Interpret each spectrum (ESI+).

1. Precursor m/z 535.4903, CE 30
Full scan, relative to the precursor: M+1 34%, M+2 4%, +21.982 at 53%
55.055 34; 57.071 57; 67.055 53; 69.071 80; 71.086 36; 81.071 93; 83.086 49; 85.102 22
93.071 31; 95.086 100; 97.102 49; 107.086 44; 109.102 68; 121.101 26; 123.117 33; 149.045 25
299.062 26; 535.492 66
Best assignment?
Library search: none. No formula scored well. Low-mass fragments fit 123.117 C9H15+, 121.101 C9H13+, 109.102 C8H13+, 107.086 C8H11+, 97.102 C7H13+, 95.086 C7H11+, 93.071 C7H9+, 85.102 C6H13+, 83.086 C6H11+, 81.071 C6H9+, 71.086 C5H11+, 69.071 C5H9+, 67.055 C5H7+, 57.071 C4H9+, 55.055 C4H7+. It comes off at 15.5 min.

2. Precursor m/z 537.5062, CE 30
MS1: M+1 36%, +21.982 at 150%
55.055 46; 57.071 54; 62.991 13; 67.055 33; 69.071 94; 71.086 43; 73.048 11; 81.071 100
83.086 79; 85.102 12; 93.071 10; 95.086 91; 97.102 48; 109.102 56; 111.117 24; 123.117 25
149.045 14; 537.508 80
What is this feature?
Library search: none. Candidate ion formulas, none certain: C35H69OS+, score 0.29. Low-mass fragments fit 123.117 C9H15+, 111.117 C8H15+, 109.102 C8H13+, 97.102 C7H13+, 95.086 C7H11+, 93.071 C7H9+, 85.102 C6H13+, 83.086 C6H11+, 81.071 C6H9+, 71.086 C5H11+, 69.071 C5H9+, 67.055 C5H7+, 57.071 C4H9+, 55.055 C4H7+. It comes off at 15.5 min.

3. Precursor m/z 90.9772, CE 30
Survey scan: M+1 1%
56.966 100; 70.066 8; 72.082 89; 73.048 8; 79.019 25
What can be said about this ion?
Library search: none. No formula scored well. It comes off at 15.5 min.

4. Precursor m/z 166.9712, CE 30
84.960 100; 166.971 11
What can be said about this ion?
Likely inorganic or metal-containing ion. Estimated probability 0.80. The spectrum may be mixed. It comes off at 15.7 min.

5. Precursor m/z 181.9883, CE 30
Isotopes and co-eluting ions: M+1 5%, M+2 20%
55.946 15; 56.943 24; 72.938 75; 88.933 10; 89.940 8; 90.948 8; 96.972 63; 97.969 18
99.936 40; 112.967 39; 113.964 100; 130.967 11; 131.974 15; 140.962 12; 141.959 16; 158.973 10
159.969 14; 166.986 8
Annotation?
Likely inorganic or metal-containing ion. Estimated probability 0.80. It comes off at 15.7 min.

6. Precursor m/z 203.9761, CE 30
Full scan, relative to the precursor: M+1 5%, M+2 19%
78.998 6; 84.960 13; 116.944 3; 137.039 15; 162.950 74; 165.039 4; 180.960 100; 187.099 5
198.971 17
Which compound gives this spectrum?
Likely inorganic or metal-containing ion. Estimated probability 0.80. It comes off at 15.8 min.

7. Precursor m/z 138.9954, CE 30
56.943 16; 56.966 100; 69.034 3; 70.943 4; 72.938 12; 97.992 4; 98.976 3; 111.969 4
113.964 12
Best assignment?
Likely inorganic or metal-containing ion. Estimated probability 0.80. The spectrum may be mixed. It comes off at 15.8 min.

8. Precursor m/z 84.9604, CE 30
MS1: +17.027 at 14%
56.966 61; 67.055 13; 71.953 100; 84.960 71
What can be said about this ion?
Likely inorganic or metal-containing ion. Estimated probability 0.80. It comes off at 15.8 min.

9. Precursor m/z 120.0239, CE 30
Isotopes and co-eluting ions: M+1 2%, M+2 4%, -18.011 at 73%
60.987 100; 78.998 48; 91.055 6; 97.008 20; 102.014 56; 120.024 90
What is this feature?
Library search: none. No formula scored well. Losses from the precursor: H2O to 102.014. It comes off at 15.8 min.

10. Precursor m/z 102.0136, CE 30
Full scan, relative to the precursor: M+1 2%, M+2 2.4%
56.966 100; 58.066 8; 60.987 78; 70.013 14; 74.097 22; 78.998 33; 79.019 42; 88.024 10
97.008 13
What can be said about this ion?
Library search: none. No formula scored well. It comes off at 15.8 min.

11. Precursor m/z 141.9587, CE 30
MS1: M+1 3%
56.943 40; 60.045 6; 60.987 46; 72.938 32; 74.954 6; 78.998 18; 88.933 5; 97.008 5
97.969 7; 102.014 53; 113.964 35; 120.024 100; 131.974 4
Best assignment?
Likely inorganic or metal-containing ion. Estimated probability 0.80. It comes off at 15.8 min.

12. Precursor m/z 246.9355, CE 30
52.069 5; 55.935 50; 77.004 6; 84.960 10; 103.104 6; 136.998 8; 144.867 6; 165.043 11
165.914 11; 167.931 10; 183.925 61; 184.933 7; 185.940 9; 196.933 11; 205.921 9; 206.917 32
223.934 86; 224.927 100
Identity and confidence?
Likely inorganic or metal-containing ion. Estimated probability 0.65. It comes off at 15.9 min.

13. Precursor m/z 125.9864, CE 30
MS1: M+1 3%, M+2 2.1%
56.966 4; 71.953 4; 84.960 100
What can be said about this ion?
Likely inorganic or metal-containing ion. Estimated probability 0.80. It comes off at 15.9 min.

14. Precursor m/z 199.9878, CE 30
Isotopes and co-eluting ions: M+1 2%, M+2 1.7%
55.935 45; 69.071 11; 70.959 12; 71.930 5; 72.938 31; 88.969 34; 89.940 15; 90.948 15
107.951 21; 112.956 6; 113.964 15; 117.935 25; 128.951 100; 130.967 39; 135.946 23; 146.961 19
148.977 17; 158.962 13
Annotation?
Likely inorganic or metal-containing ion. Estimated probability 0.80. It comes off at 16.0 min.

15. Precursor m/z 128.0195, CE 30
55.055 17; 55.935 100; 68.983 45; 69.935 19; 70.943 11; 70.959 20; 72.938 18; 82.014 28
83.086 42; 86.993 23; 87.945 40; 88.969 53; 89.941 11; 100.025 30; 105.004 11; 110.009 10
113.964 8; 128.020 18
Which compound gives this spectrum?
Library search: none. No formula scored well. Losses from the precursor: CO to 100.025. The spectrum may be mixed. It comes off at 16.4 min.

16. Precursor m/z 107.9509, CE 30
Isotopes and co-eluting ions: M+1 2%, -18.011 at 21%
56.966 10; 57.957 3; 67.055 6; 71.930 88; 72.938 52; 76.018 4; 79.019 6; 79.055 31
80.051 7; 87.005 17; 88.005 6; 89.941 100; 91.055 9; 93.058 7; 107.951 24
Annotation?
Probably not a sample metabolite as such: iron adduct ion, FeH4O3+. Estimated probability 0.97. It comes off at 16.4 min.

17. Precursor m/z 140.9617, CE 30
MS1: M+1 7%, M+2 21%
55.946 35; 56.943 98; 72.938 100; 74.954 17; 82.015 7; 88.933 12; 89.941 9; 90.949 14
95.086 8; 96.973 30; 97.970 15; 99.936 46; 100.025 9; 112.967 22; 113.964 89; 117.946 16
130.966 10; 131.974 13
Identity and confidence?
Likely inorganic or metal-containing ion. Estimated probability 0.80. It comes off at 16.5 min.

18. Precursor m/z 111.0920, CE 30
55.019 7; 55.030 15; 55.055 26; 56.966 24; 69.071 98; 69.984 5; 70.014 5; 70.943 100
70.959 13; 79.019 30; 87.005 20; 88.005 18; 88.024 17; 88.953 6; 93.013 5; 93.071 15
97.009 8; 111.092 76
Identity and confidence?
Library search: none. No formula scored well. Low-mass fragments fit 69.071 C5H9+, 55.055 C4H7+, 55.030 C2H3N2+. The spectrum may be mixed. It comes off at 16.7 min.

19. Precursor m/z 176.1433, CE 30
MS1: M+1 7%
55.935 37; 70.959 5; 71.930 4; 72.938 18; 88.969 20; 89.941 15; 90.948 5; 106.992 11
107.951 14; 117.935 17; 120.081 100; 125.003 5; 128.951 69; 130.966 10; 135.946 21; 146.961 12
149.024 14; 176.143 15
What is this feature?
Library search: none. No formula scored well. Losses from the precursor: C4H8 to 120.081. Low-mass fragments fit 120.081 C8H10N+. Often a marker: 120.081 (phenylalanine immonium); isomers are possible. It comes off at 16.7 min.

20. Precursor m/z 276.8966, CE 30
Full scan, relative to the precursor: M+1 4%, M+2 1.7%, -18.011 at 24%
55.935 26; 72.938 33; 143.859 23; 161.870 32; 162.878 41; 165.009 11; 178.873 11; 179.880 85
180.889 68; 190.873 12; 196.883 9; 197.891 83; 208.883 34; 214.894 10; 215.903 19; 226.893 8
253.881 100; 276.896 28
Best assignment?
Likely inorganic or metal-containing ion. Estimated probability 0.80. It comes off at 16.7 min.

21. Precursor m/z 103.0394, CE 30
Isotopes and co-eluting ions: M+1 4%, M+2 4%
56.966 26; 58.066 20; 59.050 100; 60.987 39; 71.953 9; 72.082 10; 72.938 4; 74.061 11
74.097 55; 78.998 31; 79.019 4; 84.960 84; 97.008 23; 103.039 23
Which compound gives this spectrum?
Best ion formula, uncertain: C4H7O3+. The call may need more than this one scan. It comes off at 16.8 min.

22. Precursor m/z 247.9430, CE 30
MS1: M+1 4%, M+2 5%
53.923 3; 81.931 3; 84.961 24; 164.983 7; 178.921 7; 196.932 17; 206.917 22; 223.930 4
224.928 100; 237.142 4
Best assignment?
Likely inorganic or metal-containing ion. Estimated probability 0.80. It comes off at 16.9 min.

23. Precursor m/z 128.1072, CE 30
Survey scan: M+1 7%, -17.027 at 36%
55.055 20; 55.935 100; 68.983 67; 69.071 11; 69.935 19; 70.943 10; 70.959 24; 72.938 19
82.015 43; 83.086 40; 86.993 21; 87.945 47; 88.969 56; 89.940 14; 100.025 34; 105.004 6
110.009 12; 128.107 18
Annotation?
Best ion formula, uncertain: C7H14NO+. The call may need more than this one scan. Some main peaks are unassigned, so the spectrum may be mixed. It comes off at 17.1 min.

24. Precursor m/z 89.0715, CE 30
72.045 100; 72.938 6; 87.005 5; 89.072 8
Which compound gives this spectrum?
Ion C3H9N2O+, likely [M+H]+ of C3H8N2O; structure open. Estimated probability 0.79. The spectrum may be mixed. It comes off at 17.1 min.
Possible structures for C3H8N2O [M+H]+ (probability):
  0.07 1,1-Dimethylurea, CN(C)C(N)=O
  0.07 beta-alaninamide, NCCC(N)=O
  0.86 something else
Fragment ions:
  72.045: C3H6NO+ loss of NH3
  89.072: C3H9N2O+ (precursor)

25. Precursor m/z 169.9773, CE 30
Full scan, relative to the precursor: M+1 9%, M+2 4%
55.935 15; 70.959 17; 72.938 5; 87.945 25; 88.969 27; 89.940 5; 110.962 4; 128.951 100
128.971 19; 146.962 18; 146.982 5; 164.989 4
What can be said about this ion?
Likely inorganic or metal-containing ion. Estimated probability 0.80. It comes off at 17.1 min.

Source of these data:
Organism or sample type: Homo sapiens
Instrument: Thermo Q Exactive Orbitrap
Material: cultured cells
Strain: 5637 bladder cancer cell line
Time: 24 h
Method: positive mode, reversed phase
This injection: treatment: Hypoxia plus glucose restriction; sample source: 5637 cells
Dataset: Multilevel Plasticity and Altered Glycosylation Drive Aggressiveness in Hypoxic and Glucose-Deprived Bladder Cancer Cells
